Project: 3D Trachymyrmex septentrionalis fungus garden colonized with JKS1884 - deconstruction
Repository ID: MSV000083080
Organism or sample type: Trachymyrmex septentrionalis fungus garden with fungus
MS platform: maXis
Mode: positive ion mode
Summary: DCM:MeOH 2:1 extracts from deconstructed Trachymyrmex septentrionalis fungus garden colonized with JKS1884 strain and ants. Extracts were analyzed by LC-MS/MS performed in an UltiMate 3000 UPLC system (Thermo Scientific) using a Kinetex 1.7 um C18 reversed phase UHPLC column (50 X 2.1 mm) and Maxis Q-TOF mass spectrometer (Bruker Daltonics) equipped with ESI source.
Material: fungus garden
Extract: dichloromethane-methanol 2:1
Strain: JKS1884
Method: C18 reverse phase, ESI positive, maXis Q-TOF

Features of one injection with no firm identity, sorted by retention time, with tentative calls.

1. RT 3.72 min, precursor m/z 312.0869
Vs [>60%]: 266.0813 [C16H12NO3+ (loss of CH2O2)]
S [25-60%]: 165.0178 [C8H5O4+],166.0510 [C8H8NO3+]
M [5-25%]: 100.1100,103.0564,109.0655 [C7H9O+],120.0780,146.1195,151.0433,154.9469,156.0452 [C10H6NO+],161.1330,164.0367,166.0168,168.9918,178.0493 [C9H8NO3+],181.1424,183.1159,186.0547 [C11H8NO2+],186.0775,197.0786,202.1051,206.1232,213.0887,219.0172,220.0745,222.0405 [C10H8NO5+ (loss of C7H6)],232.0949,238.0744,246.1319,249.0797 [C16H11NO2+•],264.0685,265.0972,267.0886 [C16H13NO3+•],268.0941,291.0845
Result: Best ion formula, uncertain: C17H14NO5+. (p = 0.61).
Candidates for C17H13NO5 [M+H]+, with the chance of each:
- Phthalyltyrosine, O=C(O)C(Cc1ccc(O)cc1)N1C(=O)c2ccccc2C1=O, p=38%
- none of these, p=62%

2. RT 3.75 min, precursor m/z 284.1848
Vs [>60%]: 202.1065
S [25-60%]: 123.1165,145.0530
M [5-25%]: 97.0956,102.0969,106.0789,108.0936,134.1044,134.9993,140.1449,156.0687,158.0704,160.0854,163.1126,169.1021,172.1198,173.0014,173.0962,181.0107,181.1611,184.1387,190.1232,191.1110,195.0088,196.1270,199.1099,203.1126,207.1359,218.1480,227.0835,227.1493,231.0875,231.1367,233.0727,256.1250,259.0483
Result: Best ion formula, uncertain: C15H26NO4+.

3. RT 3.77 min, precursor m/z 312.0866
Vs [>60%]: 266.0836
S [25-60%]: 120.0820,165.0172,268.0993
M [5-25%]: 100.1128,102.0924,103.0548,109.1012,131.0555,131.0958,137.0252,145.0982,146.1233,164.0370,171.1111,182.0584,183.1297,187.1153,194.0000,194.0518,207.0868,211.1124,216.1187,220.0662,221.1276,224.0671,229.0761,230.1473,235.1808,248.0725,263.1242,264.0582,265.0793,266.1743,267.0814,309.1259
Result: Composition C17H14NO5+; not identified further. A better scan would help confirm this.

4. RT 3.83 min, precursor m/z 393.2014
Vs [>60%]: 234.1128 [C13H16NO3+]
S [25-60%]: 178.0503 [C9H8NO3+]
M [5-25%]: 166.0512,235.1170
W [<5%]: 120.0838,171.1157,173.1341,179.0525,192.0708
Result: Best ion formula, uncertain: C20H29N2O6+. (p = 0.66)

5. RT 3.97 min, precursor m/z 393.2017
Vs [>60%]: 234.1127 [C13H16NO3+]
S [25-60%]: 178.0504 [C9H8NO3+]
M [5-25%]: 192.0643,235.1169
W [<5%]: 166.0475,179.0532,202.1089,232.0964 [C13H14NO3+],278.1018,391.2009
Result: Best ion formula, uncertain: C20H29N2O6+. (p = 0.66)

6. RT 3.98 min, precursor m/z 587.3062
Vs [>60%]: 213.1233 [C10H17N2O3+],234.1115
S [25-60%]: 262.1065
M [5-25%]: 114.1296,116.0707 [C5H10NO2+],178.0506 [C9H8NO3+],214.1267,232.0941 [C8H14N3O5+],235.1155,305.1353 [C12H21N2O7+]
W [<5%]: 263.1079,303.1224,306.1408,374.2392,548.3553
Result: Likely formula C30H42N4O8 ([M+H]+, ion C30H43N4O8+). Another ion of the same compound would help confirm this. (p = 0.82)

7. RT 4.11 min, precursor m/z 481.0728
Vs [>60%]: 231.0142
M [5-25%]: 141.0291 [C5H5N2O3+],178.0631 [C10H10O3+•],198.0329,232.0171,233.0113 [C8H9O6S+],251.0670
W [<5%]: 109.0273,113.0348,125.0348,148.0408,153.0562,154.0608,163.0415,179.0663,180.0240,183.0103,188.0577,194.0463,197.0294,198.9878,205.0613,206.0680,216.0544,221.0669,234.0625,263.1021,388.1249
Result: Likely formula C20H20N2O8S2 ([M+H]+, ion C20H21N2O8S2+). (p = 0.81).
Candidates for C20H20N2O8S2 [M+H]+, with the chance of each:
- Gliovirin, COc1ccc(C2SSC34CC56OC5C=CC(O)C6ON3C(=O)C2NC4=O)c(O)c1OC, p=18%
- COc1ccc(C2SC3NC(=O)C4(CC56OC5C=CC(O)C6ON4C3=O)S2)c(O)c1OC, p=6%
- none of these, p=76%

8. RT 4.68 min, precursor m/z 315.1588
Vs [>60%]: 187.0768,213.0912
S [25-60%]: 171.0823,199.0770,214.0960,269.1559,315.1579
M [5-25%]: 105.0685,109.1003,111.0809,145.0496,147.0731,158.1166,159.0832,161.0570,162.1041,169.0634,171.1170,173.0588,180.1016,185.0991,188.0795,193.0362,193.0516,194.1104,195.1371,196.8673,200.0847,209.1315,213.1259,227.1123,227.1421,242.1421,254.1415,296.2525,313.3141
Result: Best ion formula, uncertain: C19H23O4+.

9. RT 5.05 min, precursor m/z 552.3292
Vs [>60%]: 184.0732 [C5H15NO4P+]
M [5-25%]: 104.1083,185.0768,256.0938 [C8H19NO6P+],299.1114,312.1190,424.2041
W [<5%]: 210.0903,222.0899,258.1108,285.1919,326.1357,338.2310,518.3290,535.2991
Result: Tentatively the lipid LPC 18:2;O2 (C26H50NO9P, [M+H]+). (p = 0.90)

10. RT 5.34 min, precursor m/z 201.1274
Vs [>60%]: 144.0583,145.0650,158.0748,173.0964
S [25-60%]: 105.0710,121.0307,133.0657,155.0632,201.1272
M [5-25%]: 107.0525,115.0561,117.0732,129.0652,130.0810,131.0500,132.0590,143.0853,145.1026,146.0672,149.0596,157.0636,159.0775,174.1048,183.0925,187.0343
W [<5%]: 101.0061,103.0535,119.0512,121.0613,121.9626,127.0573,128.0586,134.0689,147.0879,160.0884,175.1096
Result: Best ion formula, uncertain: C14H17O+. The call may need more than this one scan.

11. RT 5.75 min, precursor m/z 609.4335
Vs [>60%]: 183.1485,211.1452 [C11H19N2O2+],324.2269
S [25-60%]: 201.1588,212.1447 [C15H18N+],325.2312,409.2794
M [5-25%]: 169.1331 [C9H17N2O+],197.1311,202.1648,310.2129 [C16H28N3O3+],323.2459,410.2876,607.3928
W [<5%]: 114.0897,159.1149,173.0583,184.1481,189.1020,201.1322,209.1339,211.1134,213.1488,215.1793,262.0744,284.2606,311.2155,317.1714,367.2765,379.2094,381.2526,381.2876 [C20H37N4O3+],382.2879,383.2884,395.2635,421.2153
Result: Likely formula C31H56N6O6 ([M+H]+, ion C31H57N6O6+). (p = 0.82).
Candidates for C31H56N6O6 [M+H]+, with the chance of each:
- CCC(C)C(NC(=O)C1CCCN1)C(=O)NC(CC(C)C)C(=O)NC(C)(C)C(=O)N1CCCC1C(=O)NC(CO)C(C)C, p=13%
- none of these, p=87%

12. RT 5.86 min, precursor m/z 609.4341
Vs [>60%]: 211.1437 [C11H19N2O2+],324.2290 [C17H30N3O3+]
S [25-60%]: 183.1501 [C10H19N2O+],409.2795
M [5-25%]: 169.1350,197.1291 [C10H17N2O2+],201.1588,212.1466,310.2104,325.2306,410.2833
W [<5%]: 184.1530,215.1741,323.2428,326.2314,381.2797,395.2628 [C15H35N6O6+]
Result: Likely formula C31H56N6O6 ([M+H]+, ion C31H57N6O6+). (p = 0.82).
Candidates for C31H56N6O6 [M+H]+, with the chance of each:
- CCC(C)C(NC(=O)C1CCCN1)C(=O)NC(CC(C)C)C(=O)NC(C)(C)C(=O)N1CCCC1C(=O)NC(CO)C(C)C, p=13%
- none of these, p=87%

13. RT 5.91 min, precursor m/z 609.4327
Vs [>60%]: 211.1440 [C11H19N2O2+],324.2276
S [25-60%]: 183.1496 [C10H19N2O+],409.2805 [C21H37N4O4+]
M [5-25%]: 184.1531,197.1309,201.1599 [C10H21N2O2+],212.1482,310.2120 [C16H28N3O3+],325.2306,410.2847
W [<5%]: 202.1629,215.1753,296.2327,323.2429,326.2339,381.2846,395.2636
Result: Likely formula C31H56N6O6 ([M+H]+, ion C31H57N6O6+). (p = 0.82).
Candidates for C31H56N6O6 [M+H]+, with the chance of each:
- CCC(C)C(NC(=O)C1CCCN1)C(=O)NC(CC(C)C)C(=O)NC(C)(C)C(=O)N1CCCC1C(=O)NC(CO)C(C)C, p=13%
- none of these, p=87%

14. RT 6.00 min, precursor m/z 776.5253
Vs [>60%]: 776.5259 [C38H71N7NaO8+ precursor]
W [<5%]: 461.3103,631.4152 [C31H56N6NaO6+],758.5181 [C38H69N7NaO7+ (loss of H2O)],774.5132
Result: Best ion formula, uncertain: C38H71N7NaO8+. Likely class: Polypeptides. Another ion of the same compound would help confirm this. (p = 0.88)

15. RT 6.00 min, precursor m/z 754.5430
Vs [>60%]: 368.2541 [C19H34N3O4+],467.3223
S [25-60%]: 255.1704 [C13H23N2O3+],340.2581,524.3428
M [5-25%]: 184.1353,270.1845,341.2632,369.2566,468.3252,525.3467
W [<5%]: 231.2085,256.1746,270.2131,341.2132,367.2661,370.2601,439.3243,469.3280,637.4295 [C32H57N6O7+]
Result: [M+H]+ of C38H71N7O8; a weak lead is Hypocrin NPDG C, CCCCCCCC(=O)NC(C)(C)C(=O)NCC(=O)NC(CC(C)C)C(=O)NC(C)(C)C(=O)NCC(=O)NC(C(=O)NC(CO)CC(C)C)C(C)CC or something close to it. Likely class: Polypeptides. (p = 0.52)

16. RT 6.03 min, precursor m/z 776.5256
Vs [>60%]: 776.5269 [C38H71N7NaO8+ precursor]
W [<5%]: 123.1220,142.9395,157.0977 [C7H13N2O2+],184.0785,201.1676,253.1492,284.1590,286.1667,291.1002,294.2204 [C19H29NNa+],301.2119,319.1588,319.2245,325.1868,339.2882,346.3120 [C23H40NO+],353.2056,362.2638,409.2794,468.3420,479.2148 [C20H32N4NaO8+],479.2700,480.2090 [C19H31N5NaO8+],480.2965,481.2902,560.3631 [C24H51N5NaO8+],603.8806,631.4202,632.4178,633.0224,711.4043,756.4113,758.5338,773.4484,774.5095
Result: [M+Na]+ of C38H71N7O8; a weak lead is Hypocrin NPDG C, CCCCCCCC(=O)NC(C)(C)C(=O)NCC(=O)NC(CC(C)C)C(=O)NC(C)(C)C(=O)NCC(=O)NC(C(=O)NC(CO)CC(C)C)C(C)CC or something close to it. Likely class: Polypeptides. Another ion of the same compound would help confirm this. (p = 0.51)
